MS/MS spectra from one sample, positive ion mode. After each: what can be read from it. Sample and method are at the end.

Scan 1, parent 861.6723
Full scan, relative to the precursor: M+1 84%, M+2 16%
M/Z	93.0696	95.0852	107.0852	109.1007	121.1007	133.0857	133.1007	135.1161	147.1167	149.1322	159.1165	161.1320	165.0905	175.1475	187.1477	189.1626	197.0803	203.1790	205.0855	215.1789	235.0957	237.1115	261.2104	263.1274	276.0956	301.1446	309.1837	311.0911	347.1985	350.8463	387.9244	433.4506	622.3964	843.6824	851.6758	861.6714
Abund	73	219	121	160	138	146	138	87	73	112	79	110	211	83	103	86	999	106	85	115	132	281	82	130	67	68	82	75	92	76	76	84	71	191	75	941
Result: By mass alone: 161.1320 C12H17+, 159.1165 C12H15+, 149.1322 C11H17+, 147.1167 C11H15+, 135.1161 C10H15+, 121.1007 C9H13+, 109.1007 C8H13+, 107.0852 C8H11+, 95.0852 C7H11+, 93.0696 C7H9+. No formula scored well. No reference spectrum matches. Retention time: 11.2 min. Collision energy 35.

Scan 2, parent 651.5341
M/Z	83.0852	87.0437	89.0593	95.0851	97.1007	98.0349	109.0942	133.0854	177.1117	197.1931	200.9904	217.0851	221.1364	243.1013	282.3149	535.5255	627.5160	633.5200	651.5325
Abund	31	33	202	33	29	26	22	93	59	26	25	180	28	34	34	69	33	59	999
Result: By mass alone: 98.0349 C3H4N3O+, 97.1007 C7H13+, 95.0851 C7H11+, 89.0593 C4H9O2+, 87.0437 C4H7O2+, 83.0852 C6H11+. Often a marker: 89.0593 (polyethylene glycol unit); isomers are possible. No formula scored well. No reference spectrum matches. The spectrum may be mixed. Retention time: 11.1 min. Collision energy 35.

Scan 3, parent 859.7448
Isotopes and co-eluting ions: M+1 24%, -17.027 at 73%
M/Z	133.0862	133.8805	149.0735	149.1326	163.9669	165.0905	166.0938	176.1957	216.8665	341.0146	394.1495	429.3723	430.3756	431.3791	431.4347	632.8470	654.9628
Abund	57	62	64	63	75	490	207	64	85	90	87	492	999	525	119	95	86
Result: Tentative composition C53H99N2O6+. This ion alone may not settle the call. Retention time: 11.2 min. Collision energy 35.
Peak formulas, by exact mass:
- 149.1326: C11H17+
- 165.0905: C10H13O2+
- 429.3723: C29H49O2+
- 431.4347: C29H55N2+

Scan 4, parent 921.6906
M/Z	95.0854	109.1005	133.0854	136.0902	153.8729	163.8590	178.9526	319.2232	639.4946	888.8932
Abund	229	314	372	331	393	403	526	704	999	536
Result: By mass alone: 109.1005 C8H13+, 95.0854 C7H11+. No formula scored well. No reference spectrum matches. The spectrum may be mixed. Retention time: 11.1 min. Collision energy 35.

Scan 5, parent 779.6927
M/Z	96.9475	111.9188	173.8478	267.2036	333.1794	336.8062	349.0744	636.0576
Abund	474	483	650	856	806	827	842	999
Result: Tentative composition C48H92NO6+. What was isolated is the M+1 isotope of that ion. The spectrum may be mixed. Retention time: 11.2 min. Collision energy 35.

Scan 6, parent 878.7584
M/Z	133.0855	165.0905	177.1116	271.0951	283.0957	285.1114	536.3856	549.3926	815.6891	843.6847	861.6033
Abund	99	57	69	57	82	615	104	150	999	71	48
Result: Tentative composition C57H100NO5+. This ion alone may not settle the call. The spectrum may be mixed. Retention time: 11.1 min. Collision energy 35.
Peak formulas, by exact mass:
- 165.0905: C10H13O2+
- 271.0951: C16H15O4+
- 283.0957: C17H15O4+
- 285.1114: C17H17O4+
- 536.3856: C35H52O4+•
- 815.6891: C55H91O4+

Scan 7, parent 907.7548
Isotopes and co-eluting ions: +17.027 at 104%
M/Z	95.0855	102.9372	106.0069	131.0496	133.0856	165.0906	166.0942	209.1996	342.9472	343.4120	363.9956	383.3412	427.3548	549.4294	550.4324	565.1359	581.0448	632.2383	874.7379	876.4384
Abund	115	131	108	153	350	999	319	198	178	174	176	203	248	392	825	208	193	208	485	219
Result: By mass alone: 165.0906 C10H13O2+, 95.0855 C7H11+. No formula scored well. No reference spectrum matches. Retention time: 11.3 min. Collision energy 35.

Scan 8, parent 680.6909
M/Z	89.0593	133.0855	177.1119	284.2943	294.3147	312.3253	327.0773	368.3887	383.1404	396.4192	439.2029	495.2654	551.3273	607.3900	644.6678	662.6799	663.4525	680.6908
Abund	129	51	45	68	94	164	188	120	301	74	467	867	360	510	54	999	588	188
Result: Ion C44H90NO3+, likely [M+H]+ of C44H89NO3; structure open. Some main peaks are unassigned, so the spectrum may be mixed. The spectrum may be mixed. Retention time: 11.2 min. Collision energy 35.

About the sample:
Species: Homo sapiens
Mass spectrometer: Obitrap ID-X Tribrid
Decomposition stage: Skeletonised
Method: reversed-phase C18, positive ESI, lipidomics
Clinical group: deceased body donor
Time: 219 days post-mortem
Material: tibial bone
Study: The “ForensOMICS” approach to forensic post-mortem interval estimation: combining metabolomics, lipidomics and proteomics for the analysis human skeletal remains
